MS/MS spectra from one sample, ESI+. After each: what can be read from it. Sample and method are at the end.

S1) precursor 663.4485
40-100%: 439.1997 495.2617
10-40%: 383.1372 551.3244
Likely Tris(2,4-di-tert-butylphenyl)phosphate, CC(C)(C)c1ccc(OP(=O)(Oc2ccc(C(C)(C)C)cc2C(C)(C)C)Oc2ccc(C(C)(C)C)cc2C(C)(C)C)c(C(C)(C)C)c1 or a close isomer (C42H63O4P, [M+H]+). Likely class: Organic phosphoric acids and derivatives. Observed at 57.7 min.
Candidates for C42H63O4P [M+H]+, with the chance of each: Tris(2,4-di-tert-butylphenyl)phosphate, CC(C)(C)c1ccc(OP(=O)(Oc2ccc(C(C)(C)C)cc2C(C)(C)C)Oc2ccc(C(C)(C)C)cc2C(C)(C)C)c(C(C)(C)C)c1: 0.43; tris(3,5-ditert-butylphenyl) phosphate, CC(C)(C)c1cc(OP(=O)(Oc2cc(C(C)(C)C)cc(C(C)(C)C)c2)Oc2cc(C(C)(C)C)cc(C(C)(C)C)c2)cc(C(C)(C)C)c1: 0.03; none of these: 0.54
Peak assignments: 383.1372 C22H24O4P+; 439.1997 C26H32O4P+; 495.2617 C30H40O4P+; 551.3244 C34H48O4P+

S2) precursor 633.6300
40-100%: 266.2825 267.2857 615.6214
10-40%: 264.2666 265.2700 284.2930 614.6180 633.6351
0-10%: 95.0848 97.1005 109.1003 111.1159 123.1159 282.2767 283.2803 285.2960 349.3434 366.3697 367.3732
Neutral losses: H2O to 615.6214. Fragments with one fitting formula: 109.1003 C8H13+, 97.1005 C7H13+, 95.0848 C7H11+. No confident formula. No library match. Observed at 57.7 min.

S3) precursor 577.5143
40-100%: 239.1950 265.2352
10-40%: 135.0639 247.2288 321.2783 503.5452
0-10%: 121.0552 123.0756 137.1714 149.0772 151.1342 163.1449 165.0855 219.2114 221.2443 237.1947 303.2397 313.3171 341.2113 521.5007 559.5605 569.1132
Composition C37H69O4+; not identified further. A better scan would help confirm this. Observed at 57.7 min.

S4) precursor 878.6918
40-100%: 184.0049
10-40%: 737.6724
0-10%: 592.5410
Best ion formula, uncertain: C52H97NO7P+. A better scan would help confirm this. Observed at 57.9 min.
Peak assignments: 737.6724 C50H89O3+

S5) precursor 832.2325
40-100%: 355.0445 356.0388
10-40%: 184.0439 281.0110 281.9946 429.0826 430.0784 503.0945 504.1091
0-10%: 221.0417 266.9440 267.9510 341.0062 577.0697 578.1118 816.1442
Reads as siloxane background ion. A better scan would help confirm this. Observed at 58.0 min.

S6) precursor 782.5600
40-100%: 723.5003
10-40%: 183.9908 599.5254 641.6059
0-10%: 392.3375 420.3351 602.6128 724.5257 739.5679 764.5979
Best ion formula, uncertain: C42H82NNaO8P+. A better scan would help confirm this. Observed at 58.1 min.

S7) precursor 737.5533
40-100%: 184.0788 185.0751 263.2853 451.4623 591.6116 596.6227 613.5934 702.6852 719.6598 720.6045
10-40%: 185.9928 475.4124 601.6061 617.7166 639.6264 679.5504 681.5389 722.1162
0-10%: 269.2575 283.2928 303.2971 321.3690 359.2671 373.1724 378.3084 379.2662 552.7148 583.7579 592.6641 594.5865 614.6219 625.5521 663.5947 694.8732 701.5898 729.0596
Best ion formula, uncertain: C42H78N2O6P+. A better scan would help confirm this. Much of the strong signal is not assigned to this ion. Observed at 58.1 min.

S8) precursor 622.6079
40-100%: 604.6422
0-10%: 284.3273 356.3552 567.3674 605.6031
Best ion formula, uncertain: C40H80NO3+. Observed at 58.1 min.

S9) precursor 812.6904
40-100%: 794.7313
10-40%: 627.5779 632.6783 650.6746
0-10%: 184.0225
Best ion formula, uncertain: C48H94NO8+. Much of the strong signal is not assigned to this ion. Observed at 58.2 min.

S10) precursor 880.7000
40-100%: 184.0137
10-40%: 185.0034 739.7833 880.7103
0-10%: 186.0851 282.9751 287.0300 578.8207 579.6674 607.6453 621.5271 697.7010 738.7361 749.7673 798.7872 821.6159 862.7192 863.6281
Best ion formula, uncertain: C52H97NO7P+. What was isolated is the M+2 isotope of that ion. Observed at 58.3 min.

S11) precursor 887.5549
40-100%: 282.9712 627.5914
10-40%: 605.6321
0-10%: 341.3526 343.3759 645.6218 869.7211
C45H85NaO13P+; most likely C45H85O13P as [M+Na]+. No structure assigned. Likely class: Glycerophospholipids. A better scan would help confirm this. Observed at 58.3 min.

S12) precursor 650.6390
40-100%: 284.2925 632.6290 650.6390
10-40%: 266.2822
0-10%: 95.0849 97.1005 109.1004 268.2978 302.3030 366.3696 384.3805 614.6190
Tentatively the lipid Cer 42:1;O2 (C42H83NO3, [M+H]+). Observed at 58.4 min.
Peak assignments: 95.0849 C7H11+; 109.1004 C8H13+; 266.2822 C18H36N+; 268.2978 C18H38N+; 284.2925 C18H38NO+; 302.3030 C18H40NO2+; 366.3696 C24H48NO+; 384.3805 C24H50NO2+; 614.6190 C42H80NO+; 632.6290 C42H82NO2+; 650.6390 C42H84NO3+ (precursor)

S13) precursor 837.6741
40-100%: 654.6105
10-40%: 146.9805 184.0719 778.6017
Likely the lipid SM 42:1;O2 (C47H95N2O6P, [M+Na]+). Observed at 58.4 min.
Peak assignments: 146.9805 C2H5NaO4P+; 654.6105 C42H81NNaO2+; 778.6017 C44H86NNaO6P+

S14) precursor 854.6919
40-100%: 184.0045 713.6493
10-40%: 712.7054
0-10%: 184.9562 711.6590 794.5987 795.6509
Best ion formula, uncertain: C50H97NO7P+. A better scan would help confirm this. Observed at 58.6 min.
Peak assignments: 711.6590 C48H87O3+; 713.6493 C44H90O4P+

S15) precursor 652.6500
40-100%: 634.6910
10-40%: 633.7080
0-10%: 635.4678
Reads as inorganic or metal-containing ion. Observed at 58.7 min.

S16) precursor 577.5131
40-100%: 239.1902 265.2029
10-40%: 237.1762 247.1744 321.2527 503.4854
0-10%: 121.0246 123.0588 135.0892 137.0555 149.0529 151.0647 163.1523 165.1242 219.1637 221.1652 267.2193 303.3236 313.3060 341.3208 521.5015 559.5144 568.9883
Composition C37H69O4+; not identified further. A better scan would help confirm this. Observed at 58.9 min.

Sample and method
Sample origin: Homo sapiens
Mass spectrometer: LTQ Orbitrap Velos
Preparation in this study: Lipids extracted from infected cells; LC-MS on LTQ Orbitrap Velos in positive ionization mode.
Run details: method: lipidomics, positive ionization, LTQ Orbitrap Velos; strain: 2B4; treatment: icSARS-CoV delta ORF6 mutant infection; material: cells; time: 72 h post-infection; dose: MOI 5
Dataset: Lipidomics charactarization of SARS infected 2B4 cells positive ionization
